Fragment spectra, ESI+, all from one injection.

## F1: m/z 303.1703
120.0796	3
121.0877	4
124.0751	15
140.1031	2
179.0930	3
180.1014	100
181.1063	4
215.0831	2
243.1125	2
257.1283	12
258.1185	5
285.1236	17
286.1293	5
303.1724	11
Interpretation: Ion formula probably C17H23N2O3+. (p = 0.75). Eluted at 3.3 min.
Peak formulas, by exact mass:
124.0751 C7H10NO+
180.1014 C10H14NO2+
257.1283 C15H17N2O2+
303.1724 precursor

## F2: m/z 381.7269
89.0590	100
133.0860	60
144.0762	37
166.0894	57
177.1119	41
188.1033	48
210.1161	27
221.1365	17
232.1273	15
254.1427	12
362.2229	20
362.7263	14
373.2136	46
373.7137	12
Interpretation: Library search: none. Formula: undetermined. By mass alone: 144.0762 C5H10N3O2+, 133.0860 C6H13O3+, 89.0590 C4H9O2+. Possible markers: 133.0860 (polyethylene glycol unit), 89.0590 (polyethylene glycol unit). Eluted at 3.4 min.

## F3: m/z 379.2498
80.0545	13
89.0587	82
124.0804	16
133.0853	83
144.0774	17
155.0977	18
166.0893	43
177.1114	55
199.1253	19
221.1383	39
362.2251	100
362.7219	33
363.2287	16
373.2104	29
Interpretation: Ion formula probably C22H35O5+. A better scan would help confirm this. Eluted at 3.4 min.

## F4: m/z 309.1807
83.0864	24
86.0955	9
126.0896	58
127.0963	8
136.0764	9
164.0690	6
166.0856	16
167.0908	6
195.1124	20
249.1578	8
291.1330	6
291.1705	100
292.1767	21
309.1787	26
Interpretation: Likely formula C16H24N2O4 ([M+H]+, ion C16H25N2O4+). A better scan would help confirm this. (p = 0.72). Eluted at 3.4 min.
Peak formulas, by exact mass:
86.0955 C5H12N+
136.0764 C8H10NO+
166.0856 C9H12NO2+
195.1124 C10H15N2O2+
291.1705 C16H23N2O3+
309.1787 precursor

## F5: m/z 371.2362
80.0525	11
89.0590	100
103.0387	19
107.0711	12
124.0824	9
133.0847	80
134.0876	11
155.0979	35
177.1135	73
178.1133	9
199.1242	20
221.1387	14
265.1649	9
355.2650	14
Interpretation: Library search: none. Formula: undetermined. By mass alone: 103.0387 C4H7O3+, 89.0590 C4H9O2+. Possible markers: 89.0590 (polyethylene glycol unit). Eluted at 3.4 min.

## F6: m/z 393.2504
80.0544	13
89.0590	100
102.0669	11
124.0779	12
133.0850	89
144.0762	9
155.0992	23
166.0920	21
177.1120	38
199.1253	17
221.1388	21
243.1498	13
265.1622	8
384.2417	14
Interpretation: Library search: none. Formula: undetermined. By mass alone: 144.0762 C5H10N3O2+, 89.0590 C4H9O2+. Possible markers: 89.0590 (polyethylene glycol unit). Eluted at 3.4 min.

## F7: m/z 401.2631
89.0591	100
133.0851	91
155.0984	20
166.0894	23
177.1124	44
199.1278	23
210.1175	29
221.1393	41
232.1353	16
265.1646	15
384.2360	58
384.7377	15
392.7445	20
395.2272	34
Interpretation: Ion formula probably C20H37N2O6+. A better scan would help confirm this. (p = 0.60). Eluted at 3.4 min.
Peak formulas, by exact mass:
89.0591 C4H9O2+
133.0851 C6H13O3+
177.1124 C8H17O4+
265.1646 C12H25O6+
384.2360 C20H34NO6+

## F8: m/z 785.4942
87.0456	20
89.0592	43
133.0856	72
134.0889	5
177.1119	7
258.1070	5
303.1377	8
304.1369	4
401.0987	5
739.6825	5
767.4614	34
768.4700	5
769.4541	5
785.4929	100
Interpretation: [M+NH4]+ of C34H70O18; best candidate, uncertain: HO-PEG17-OH, OCCOCCOCCOCCOCCOCCOCCOCCOCCOCCOCCOCCOCCOCCOCCOCCOCCO. What was isolated is the M+1 isotope of that ion. (p = 0.64). Eluted at 3.4 min.

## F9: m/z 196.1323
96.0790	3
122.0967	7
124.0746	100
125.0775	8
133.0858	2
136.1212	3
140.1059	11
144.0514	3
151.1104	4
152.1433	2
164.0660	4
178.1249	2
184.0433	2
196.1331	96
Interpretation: Ion formula probably C11H18NO2+. (p = 0.53). Eluted at 3.4 min.
Peak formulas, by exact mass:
122.0967 C8H12N+
124.0746 C7H10NO+
140.1059 C8H14NO+
196.1331 precursor

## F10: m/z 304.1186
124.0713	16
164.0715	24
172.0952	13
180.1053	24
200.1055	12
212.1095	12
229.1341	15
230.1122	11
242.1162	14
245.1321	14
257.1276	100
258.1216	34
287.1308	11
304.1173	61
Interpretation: Ion formula probably C16H18NO5+. This ion alone may not settle the call. Some main peaks are unassigned, so the spectrum may be mixed. Eluted at 3.4 min.

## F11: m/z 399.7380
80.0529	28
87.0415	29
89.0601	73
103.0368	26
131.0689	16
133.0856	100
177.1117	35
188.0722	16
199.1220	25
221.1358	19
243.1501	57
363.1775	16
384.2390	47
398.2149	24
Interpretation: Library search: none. Formula: undetermined. By mass alone: 133.0856 C6H13O3+, 89.0601 C4H9O2+. Possible markers: 133.0856 (polyethylene glycol unit), 89.0601 (polyethylene glycol unit). Eluted at 3.4 min.

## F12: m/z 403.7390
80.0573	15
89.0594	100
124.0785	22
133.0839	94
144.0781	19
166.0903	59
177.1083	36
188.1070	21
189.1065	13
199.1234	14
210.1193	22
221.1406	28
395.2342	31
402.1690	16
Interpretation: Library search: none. Formula: undetermined. By mass alone: 89.0594 C4H9O2+. Possible markers: 89.0594 (polyethylene glycol unit). Eluted at 3.4 min.

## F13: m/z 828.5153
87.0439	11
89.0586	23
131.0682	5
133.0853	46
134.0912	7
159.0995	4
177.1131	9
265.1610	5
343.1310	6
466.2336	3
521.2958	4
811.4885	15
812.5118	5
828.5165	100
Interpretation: [M+NH4]+ of C36H74O19; best candidate, uncertain: OCCOCCOCCOCCOCCOCCOCCOCCOCCOCCOCCOCCOCCOCCOCCOCCOCCOCCO. A better scan would help confirm this. (p = 0.65). Eluted at 3.5 min.
Peak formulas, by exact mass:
87.0439 C4H7O2+
89.0586 C4H9O2+
133.0853 C6H13O3+
343.1310 C23H19O3+
811.4885 C36H75O19+
828.5165 precursor
Structure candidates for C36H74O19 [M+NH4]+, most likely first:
OCCOCCOCCOCCOCCOCCOCCOCCOCCOCCOCCOCCOCCOCCOCCOCCOCCOCCO, p=65%
none of these, p=35%

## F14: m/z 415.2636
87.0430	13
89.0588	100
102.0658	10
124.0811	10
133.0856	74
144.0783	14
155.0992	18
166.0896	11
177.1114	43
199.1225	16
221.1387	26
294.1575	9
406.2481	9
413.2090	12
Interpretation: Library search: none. Formula: undetermined. By mass alone: 133.0856 C6H13O3+, 102.0658 C3H8N3O+, 89.0588 C4H9O2+. Possible markers: 133.0856 (polyethylene glycol unit), 89.0588 (polyethylene glycol unit). Eluted at 3.5 min.

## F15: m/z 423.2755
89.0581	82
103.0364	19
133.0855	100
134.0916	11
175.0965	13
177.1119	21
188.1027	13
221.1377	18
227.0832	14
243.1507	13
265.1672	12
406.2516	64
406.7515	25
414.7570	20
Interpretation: Ion formula probably C24H39O6+. A better scan would help confirm this. Eluted at 3.5 min.

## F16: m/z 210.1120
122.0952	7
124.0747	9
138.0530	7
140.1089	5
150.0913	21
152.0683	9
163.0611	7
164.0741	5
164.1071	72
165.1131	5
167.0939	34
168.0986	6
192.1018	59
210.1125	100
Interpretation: Ion formula probably C11H16NO3+. Possibly formed in the source. (p = 0.66). Eluted at 3.5 min.
Peak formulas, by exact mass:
122.0952 C8H12N+
124.0747 C7H10NO+
150.0913 C9H12NO+
164.1071 C10H14NO+
167.0939 C9H13NO2+•
192.1018 C11H14NO2+
210.1125 precursor

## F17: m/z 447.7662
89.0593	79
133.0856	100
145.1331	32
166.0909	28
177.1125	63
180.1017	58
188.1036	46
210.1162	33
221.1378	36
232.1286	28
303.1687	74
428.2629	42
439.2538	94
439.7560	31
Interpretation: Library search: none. Formula: undetermined. By mass alone: 145.1331 C7H17N2O+, 133.0856 C6H13O3+, 89.0593 C4H9O2+. Possible markers: 133.0856 (polyethylene glycol unit), 89.0593 (polyethylene glycol unit). Eluted at 3.5 min.

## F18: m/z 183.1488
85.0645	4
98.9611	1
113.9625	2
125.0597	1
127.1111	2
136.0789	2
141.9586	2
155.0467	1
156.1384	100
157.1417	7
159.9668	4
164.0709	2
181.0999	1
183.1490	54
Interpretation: Likely formula C10H18N2O ([M+H]+, ion C10H19N2O+). A better scan would help confirm this. (p = 0.91). Eluted at 3.5 min.
Peak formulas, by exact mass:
156.1384 C9H18NO+
183.1490 precursor

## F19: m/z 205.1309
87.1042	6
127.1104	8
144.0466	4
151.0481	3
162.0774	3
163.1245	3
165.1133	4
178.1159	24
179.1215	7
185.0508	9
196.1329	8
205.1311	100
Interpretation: Composition C10H18N2NaO+; not identified further. A better scan would help confirm this. Eluted at 3.5 min.

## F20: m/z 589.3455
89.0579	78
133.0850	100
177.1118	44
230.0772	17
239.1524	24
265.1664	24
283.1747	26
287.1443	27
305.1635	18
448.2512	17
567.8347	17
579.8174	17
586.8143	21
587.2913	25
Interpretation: Ion formula probably C26H53O14+. A better scan would help confirm this. Eluted at 3.5 min.

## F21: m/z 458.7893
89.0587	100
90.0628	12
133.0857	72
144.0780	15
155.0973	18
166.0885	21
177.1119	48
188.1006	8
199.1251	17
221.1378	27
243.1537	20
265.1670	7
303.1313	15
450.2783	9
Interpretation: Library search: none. Formula: undetermined. By mass alone: 133.0857 C6H13O3+, 89.0587 C4H9O2+. Possible markers: 133.0857 (polyethylene glycol unit), 89.0587 (polyethylene glycol unit). Eluted at 3.6 min.

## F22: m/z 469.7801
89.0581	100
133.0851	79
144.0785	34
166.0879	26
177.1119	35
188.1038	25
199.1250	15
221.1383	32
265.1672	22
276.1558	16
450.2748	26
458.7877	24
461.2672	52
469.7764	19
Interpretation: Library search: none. Formula: undetermined. Eluted at 3.6 min.

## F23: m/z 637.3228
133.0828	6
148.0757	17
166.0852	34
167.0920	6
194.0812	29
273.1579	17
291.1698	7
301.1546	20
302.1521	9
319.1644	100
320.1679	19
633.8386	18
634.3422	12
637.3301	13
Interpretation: Ion formula probably C34H45N4O8+. (p = 0.51). Eluted at 3.6 min.
Peak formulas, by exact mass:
148.0757 C9H10NO+
166.0852 C9H12NO2+
194.0812 C10H12NO3+
273.1579 C16H21N2O2+
291.1698 C16H23N2O3+
301.1546 C17H21N2O3+
319.1644 C17H23N2O4+

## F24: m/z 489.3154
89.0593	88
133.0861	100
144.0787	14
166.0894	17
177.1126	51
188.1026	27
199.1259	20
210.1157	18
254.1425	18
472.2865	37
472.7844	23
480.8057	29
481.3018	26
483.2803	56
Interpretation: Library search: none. Formula: undetermined. Neutral losses: NH3 to 472.2865. By mass alone: 133.0861 C6H13O3+, 89.0593 C4H9O2+. Possible markers: 133.0861 (polyethylene glycol unit), 89.0593 (polyethylene glycol unit). Eluted at 3.6 min.

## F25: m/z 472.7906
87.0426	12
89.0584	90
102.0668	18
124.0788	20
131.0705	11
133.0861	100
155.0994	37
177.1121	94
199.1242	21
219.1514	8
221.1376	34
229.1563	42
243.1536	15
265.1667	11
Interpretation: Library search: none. Formula: undetermined. By mass alone: 133.0861 C6H13O3+, 131.0705 C6H11O3+. Possible markers: 133.0861 (polyethylene glycol unit). Eluted at 3.6 min.

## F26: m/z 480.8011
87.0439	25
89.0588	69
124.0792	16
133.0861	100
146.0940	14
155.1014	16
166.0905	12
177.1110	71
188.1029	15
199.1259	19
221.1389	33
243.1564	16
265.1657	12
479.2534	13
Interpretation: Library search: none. Formula: undetermined. By mass alone: 133.0861 C6H13O3+, 89.0588 C4H9O2+, 87.0439 C4H7O2+. Possible markers: 133.0861 (polyethylene glycol unit), 89.0588 (polyethylene glycol unit). Eluted at 3.6 min.

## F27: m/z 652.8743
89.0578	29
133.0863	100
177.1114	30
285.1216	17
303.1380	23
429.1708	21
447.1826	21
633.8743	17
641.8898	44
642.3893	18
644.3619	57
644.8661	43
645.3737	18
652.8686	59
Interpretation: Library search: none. Formula: undetermined. By mass alone: 133.0863 C6H13O3+. Possible markers: 133.0863 (polyethylene glycol unit). Eluted at 3.6 min.

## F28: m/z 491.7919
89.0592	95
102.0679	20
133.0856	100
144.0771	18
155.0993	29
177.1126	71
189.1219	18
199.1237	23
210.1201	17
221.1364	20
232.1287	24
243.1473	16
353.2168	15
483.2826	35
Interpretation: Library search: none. Formula: undetermined. By mass alone: 133.0856 C6H13O3+, 89.0592 C4H9O2+. Possible markers: 133.0856 (polyethylene glycol unit), 89.0592 (polyethylene glycol unit). Eluted at 3.6 min.

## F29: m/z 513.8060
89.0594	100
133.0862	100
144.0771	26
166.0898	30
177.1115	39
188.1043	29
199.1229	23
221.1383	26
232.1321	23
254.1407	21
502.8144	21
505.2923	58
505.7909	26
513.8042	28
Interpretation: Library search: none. Formula: undetermined. By mass alone: 133.0862 C6H13O3+, 89.0594 C4H9O2+. Possible markers: 133.0862 (polyethylene glycol unit), 89.0594 (polyethylene glycol unit). Eluted at 3.6 min.

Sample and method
Sample origin: Homo sapiens
Instrument: maXis impact HD
Study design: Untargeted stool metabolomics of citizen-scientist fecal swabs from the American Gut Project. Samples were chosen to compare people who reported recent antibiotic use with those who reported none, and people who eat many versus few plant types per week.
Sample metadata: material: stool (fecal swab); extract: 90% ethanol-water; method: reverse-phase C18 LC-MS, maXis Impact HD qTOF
Project: American Gut Phase 1 - Metabolomics
